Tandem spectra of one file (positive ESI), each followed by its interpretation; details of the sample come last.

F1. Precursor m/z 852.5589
above 30% of base peak: 184.0732 [C5H15NO4P+]
5-30%: 162.9162 286.9897 585.7886 601.5330 [C36H74O4P+] 714.1400
below 5%: 366.4466 815.4845
Result: Ion formula probably C43H83NO13P+. (p = 0.57). Eluted at 45.7 min.

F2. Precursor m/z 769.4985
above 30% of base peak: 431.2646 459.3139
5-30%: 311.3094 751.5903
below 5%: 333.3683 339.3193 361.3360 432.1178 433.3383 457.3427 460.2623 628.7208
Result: Ion formula probably C40H75NaO10P+. This ion alone may not settle the call. Eluted at 44.6 min.

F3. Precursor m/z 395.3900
above 30% of base peak: 95.0856 [C7H11+] 97.1012 [C7H13+] 109.1012 [C8H13+] 111.1169 [C8H15+] 123.1168 [C9H15+] 125.0959 [C8H13O+] 149.1322 [C11H17+] 151.1479 [C11H19+]
5-30%: 107.0855 [C8H11+] 121.1010 [C9H13+] 125.1325 [C9H17+] 135.1169 [C10H15+] 137.1322 [C10H17+] 163.1482 [C12H19+] 191.1791 [C14H23+] 270.3155 323.3410 339.2112
Result: Ion C26H51O2+, likely [M+H]+ of C26H50O2; structure open. (p = 0.76). Eluted at 44.6 min.

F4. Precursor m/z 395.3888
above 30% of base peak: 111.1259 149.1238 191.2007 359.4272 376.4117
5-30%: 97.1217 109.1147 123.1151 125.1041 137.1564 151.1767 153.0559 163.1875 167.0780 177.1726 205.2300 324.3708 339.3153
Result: The ion is C26H51O2+. This scan alone may not settle the call. Some main peaks are unassigned, so the spectrum may be mixed. Eluted at 45.6 min.

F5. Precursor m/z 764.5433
above 30% of base peak: 184.0730 [C5H15NO4P+] 623.5001 [C34H72O7P+]
5-30%: 93.0702 [C7H9+] 95.0857 [C7H11+] 109.1011 [C8H13+] 119.0849 [C9H11+] 145.1011 [C11H13+] 185.0772 243.2104 [C18H27+] 283.2652 [C18H35O2+] 328.2631 [C22H34NO+] 339.2887 [C21H39O3+] 341.2458 361.7464 426.2395 500.2780 581.4158 [C30H62O8P+] 666.5389 [C36H77NO7P+]
Result: A weak lead: PS 34:0, C40H78NO10P, [M+H]+. (p = 0.58). Eluted at 44.6 min.

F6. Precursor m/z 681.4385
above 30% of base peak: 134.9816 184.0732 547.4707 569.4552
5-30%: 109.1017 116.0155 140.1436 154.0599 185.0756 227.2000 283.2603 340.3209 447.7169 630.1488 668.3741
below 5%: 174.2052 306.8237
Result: By mass alone: 140.1436 C9H18N+, 109.1017 C8H13+. No formula scored well. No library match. Eluted at 45.1 min.

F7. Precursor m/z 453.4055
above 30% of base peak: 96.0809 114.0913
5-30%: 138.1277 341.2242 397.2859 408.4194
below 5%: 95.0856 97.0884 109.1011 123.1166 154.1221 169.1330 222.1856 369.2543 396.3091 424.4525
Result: By mass alone: 138.1277 C9H16N+, 96.0809 C6H10N+. Tentative formulas, best first: C27H53N2O3+ (65% of fragment height). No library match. Eluted at 46.0 min.

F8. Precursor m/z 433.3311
above 30% of base peak: 95.0855 [C7H11+] 97.1013 [C7H13+] 98.9842 109.1010 [C8H13+] 123.1169 [C9H15+] 135.0802 [C9H11O+] 149.0233 [C8H5O3+]
5-30%: 111.1169 [C8H15+] 118.1221 121.1009 [C9H13+] 135.1169 [C10H15+] 137.1322 [C10H17+] 139.0754 [C8H11O2+] 149.1324 [C11H17+] 153.0910 [C9H13O2+] 181.1218 [C11H17O2+] 316.3485 415.3943
Result: Ion formula probably C27H45O4+. (p = 0.84). Eluted at 44.6 min.

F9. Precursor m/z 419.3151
above 30% of base peak: 149.0233 [C8H5O3+]
5-30%: 95.0856 [C7H11+] 97.1013 [C7H13+] 107.0862 [C8H11+] 109.1012 [C8H13+] 111.1166 [C8H15+] 121.1009 [C9H13+] 123.1169 [C9H15+] 135.0802 [C9H11O+] 135.1171 [C10H15+] 137.1323 [C10H17+] 139.1120 [C9H15O+] 149.0596 [C9H9O2+] 149.1323 [C11H17+] 151.1478 [C11H19+] 387.3730 401.3890
below 5%: 400.3278
Result: Ion C26H43O4+, likely [M+H]+ of C26H42O4; structure open. Likely class: Benzene and substituted derivatives. (p = 0.89). Eluted at 44.4 min.
Candidates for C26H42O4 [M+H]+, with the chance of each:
Diisononyl phthalate, CC(C)CCCCCCOC(=O)c1ccccc1C(=O)OCCCCCCC(C)C (24%)
2-(16-methylheptadecoxycarbonyl)benzoic acid, CC(C)CCCCCCCCCCCCCCCOC(=O)c1ccccc1C(=O)O (7%)
2-octadecoxycarbonylbenzoic acid, CCCCCCCCCCCCCCCCCCOC(=O)c1ccccc1C(=O)O (6%)
Octyl decyl phthalate, CCCCCCCCCCOC(=O)c1ccccc1C(=O)OCCCCCCCC (4%)
bis(2,3-dimethylheptan-2-yl) benzene-1,2-dicarboxylate, CCCCC(C)C(C)(C)OC(=O)c1ccccc1C(=O)OC(C)(C)C(C)CCCC (3%)
not listed (56%)

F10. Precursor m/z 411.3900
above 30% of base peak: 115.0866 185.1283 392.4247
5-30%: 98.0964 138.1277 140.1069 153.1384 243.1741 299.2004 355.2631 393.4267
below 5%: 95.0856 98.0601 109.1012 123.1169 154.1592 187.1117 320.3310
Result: By mass alone: 153.1384 C9H17N2+, 138.1277 C9H16N+, 115.0866 C5H11N2O+, 98.0964 C6H12N+. No formula scored well. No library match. Eluted at 45.4 min.

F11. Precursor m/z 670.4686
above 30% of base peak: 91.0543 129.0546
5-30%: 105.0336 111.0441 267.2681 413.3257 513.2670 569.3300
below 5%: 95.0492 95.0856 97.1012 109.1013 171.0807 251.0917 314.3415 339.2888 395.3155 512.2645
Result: By mass alone: 91.0543 C7H7+. Tentative formulas, best first: C40H64NO7+ (87% of fragment height). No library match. Eluted at 45.4 min.

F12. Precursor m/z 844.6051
above 30% of base peak: 120.9659 184.0731 [C5H15NO4P+] 227.2005 [C14H27O2+] 361.2735 [C23H37O3+] 481.2324 482.2355
5-30%: 199.1691 [C12H23O2+] 228.2038 255.2324 [C16H31O2+] 283.0208 [C8H12O9P+] 362.2767 363.2892 [C23H39O3+] 364.2930 383.2526 384.2577 386.2748 483.2468 484.2526
Result: A weak lead: PS 40:2, C46H86NO10P, [M+H]+. (p = 0.57). Eluted at 44.8 min.

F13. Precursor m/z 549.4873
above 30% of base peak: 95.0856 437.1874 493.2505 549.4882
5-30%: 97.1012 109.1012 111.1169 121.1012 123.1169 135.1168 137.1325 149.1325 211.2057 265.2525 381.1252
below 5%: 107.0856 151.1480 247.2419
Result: Ion formula probably C35H65O4+. Some main peaks are unassigned, so the spectrum may be mixed. Eluted at 44.4 min.

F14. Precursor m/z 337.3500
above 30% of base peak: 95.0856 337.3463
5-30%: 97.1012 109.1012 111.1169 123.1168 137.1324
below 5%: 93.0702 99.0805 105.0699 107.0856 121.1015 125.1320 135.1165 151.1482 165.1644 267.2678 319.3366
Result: By mass alone: 137.1324 C10H17+, 125.1320 C9H17+, 123.1168 C9H15+, 121.1015 C9H13+, 111.1169 C8H15+, 109.1012 C8H13+, 97.1012 C7H13+, 95.0856 C7H11+. No formula scored well. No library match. Eluted at 44.6 min.

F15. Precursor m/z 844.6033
above 30% of base peak: 184.0730 [C5H15NO4P+]
5-30%: 133.0857 171.1377 [C10H19O2+] 227.1992 [C14H27O2+] 255.2314 [C16H31O2+] 256.2351 283.0188 309.2793 [C20H37O2+] 339.2911 [C21H39O3+] 361.2671 363.2914 364.2953 [C19H43NO3P+] 387.3910 407.4608 [C29H59+] 481.2312 482.2290 483.2459 484.2523
Result: A weak lead: PC 38:3;O2, C46H86NO10P, [M+H]+. (p = 0.65). Eluted at 45.8 min.

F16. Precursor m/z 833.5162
above 30% of base peak: 283.0189 [C6H13NaO9P+] 284.0222
5-30%: 95.0859 [C7H11+] 109.1014 [C8H13+] 184.0736 [C9H12O4+•] 265.0089 285.0240 550.4862 551.4916
below 5%: 91.9761 97.1011 [C7H13+] 123.1161 170.9421 203.0511 [C6H12NaO6+] 259.0034 309.0383 537.9543 772.9286
Result: Ion formula probably C41H79NaO13P+. Likely class: Glycerophospholipids. (p = 0.54). Eluted at 44.7 min.

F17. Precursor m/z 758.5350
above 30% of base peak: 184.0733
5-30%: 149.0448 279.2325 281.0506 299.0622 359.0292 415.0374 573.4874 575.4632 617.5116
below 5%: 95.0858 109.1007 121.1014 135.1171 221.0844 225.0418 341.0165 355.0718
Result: Tentative formulas, best first: C41H77NO9P+ (97% of fragment height). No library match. Eluted at 44.2 min.

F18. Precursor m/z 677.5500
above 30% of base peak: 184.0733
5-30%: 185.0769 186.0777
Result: Ion formula probably C37H76N2O6P+. The selected precursor is its M+2 isotope peak. (p = 0.56). Eluted at 45.9 min.

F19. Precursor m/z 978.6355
above 30% of base peak: 264.2686 [C18H34N+]
5-30%: 236.2371 [C16H30N+] 252.2686 [C17H34N+] 282.2792 [C18H36NO+] 474.4673 [C32H60NO+] 476.4825 [C32H62NO+] 492.4774 [C32H62NO2+]
below 5%: 97.0285 127.0390 145.0495 228.2321 462.4671
Result: Tentatively iGb3Cer d18:1/14:0, CCCCCCCCCCCCCC=CC(O)C(COC1OC(CO)C(OC2OC(CO)C(O)C(OC3OC(CO)C(O)C(O)C3O)C2O)C(O)C1O)NC(=O)CCCCCCCCCCCCC or a related isomer (C50H93NO18, [M+H-H2O]+). Likely class: Sphingolipids. (p = 0.53). Eluted at 44.5 min.
Candidates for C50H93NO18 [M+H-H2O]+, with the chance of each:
CCCCCCCCCCCCCC=CC(O)C(COC1OC(CO)C(OC2OC(CO)C(OC3OC(CO)C(O)C(O)C3O)C(O)C2O)C(O)C1O)NC(=O)CCCCCCCCCCCCC (24%)
iGb3Cer d18:1/14:0, CCCCCCCCCCCCCC=CC(O)C(COC1OC(CO)C(OC2OC(CO)C(O)C(OC3OC(CO)C(O)C(O)C3O)C2O)C(O)C1O)NC(=O)CCCCCCCCCCCCC (14%)
not listed (62%)

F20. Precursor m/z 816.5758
above 30% of base peak: 184.0731 [C5H15NO4P+]
5-30%: 97.1000 [C7H13+] 133.0855 188.8061 238.7628 264.2681 [C18H34N+] 275.7454 339.2853 364.1735 442.1192 451.6533 597.9535 641.5079
Result: Ion formula probably C44H83NO10P+. Likely class: Glycerophospholipids. (p = 0.82). Eluted at 46.0 min.

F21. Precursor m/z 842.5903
above 30% of base peak: 184.0732 [C5H15NO4P+]
5-30%: 337.2768 461.2027 462.2063 487.2212
below 5%: 95.0599 95.0859 106.9110 158.0499 317.2419 330.0433 353.1106 484.7369 488.2167 508.1075 547.4194 727.2535 826.1079
Result: Ion formula probably C46H85NO10P+. Likely class: Glycerophospholipids. (p = 0.86). Eluted at 45.4 min.

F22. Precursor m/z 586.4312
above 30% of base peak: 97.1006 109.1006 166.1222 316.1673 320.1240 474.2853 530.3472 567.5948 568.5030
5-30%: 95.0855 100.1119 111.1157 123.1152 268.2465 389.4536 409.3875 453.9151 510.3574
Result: By mass alone: 111.1157 C8H15+, 109.1006 C8H13+, 100.1119 C6H14N+, 97.1006 C7H13+, 95.0855 C7H11+. No formula scored well. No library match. Eluted at 45.2 min.

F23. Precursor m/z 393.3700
above 30% of base peak: 95.0855 [C7H11+] 97.1012 [C7H13+] 109.1012 [C8H13+] 111.1169 [C8H15+] 123.1168 [C9H15+] 137.1324 [C10H17+] 141.0909 [C8H13O2+] 151.1480 [C11H19+] 183.1379 [C11H19O2+] 375.3668
5-30%: 113.0596 [C6H9O2+] 165.1272 [C11H17O+] 165.1636 [C12H21+] 179.1430 [C12H19O+] 179.1794 [C13H23+] 197.1534 [C12H21O2+] 207.1741 [C14H23O+] 221.1901 [C15H25O+]
Result: Ion formula probably C26H49O2+. This scan alone may not settle the call. (p = 0.75). Eluted at 45.5 min.

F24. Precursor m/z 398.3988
above 30% of base peak: 343.0726 368.3885 [C24H50NO+] 380.3887 [C25H50NO+]
5-30%: 97.1010 [C7H13+] 213.0545 268.2998 [C18H38N+] 285.1622 286.1636 298.3111 [C19H40NO+] 338.3766 [C23H48N+] 342.2279 350.3773 [C24H48N+] 398.4011 [C25H52NO2+ (precursor)]
below 5%: 102.0916 112.1119 282.3172 [C19H40N+] 286.3074 300.3241 [C19H42NO+]
Result: Ion C25H52NO2+, likely [M+H]+ of C25H51NO2; structure open. (p = 0.88). Eluted at 45.3 min.

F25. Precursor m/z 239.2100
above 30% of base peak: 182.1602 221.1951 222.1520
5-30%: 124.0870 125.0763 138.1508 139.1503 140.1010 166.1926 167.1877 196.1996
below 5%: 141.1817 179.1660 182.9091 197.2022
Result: The ion is C14H27N2O+. This scan alone may not settle the call. Some main peaks are unassigned, so the spectrum may be mixed. Eluted at 45.7 min.

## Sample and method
Source: Homo sapiens
MS platform: LTQ Orbitrap Velos
Time: 0 h
Material: primary human airway epithelial cells
Method: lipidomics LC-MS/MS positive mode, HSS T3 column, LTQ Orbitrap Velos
Treatment: mock infection
Study: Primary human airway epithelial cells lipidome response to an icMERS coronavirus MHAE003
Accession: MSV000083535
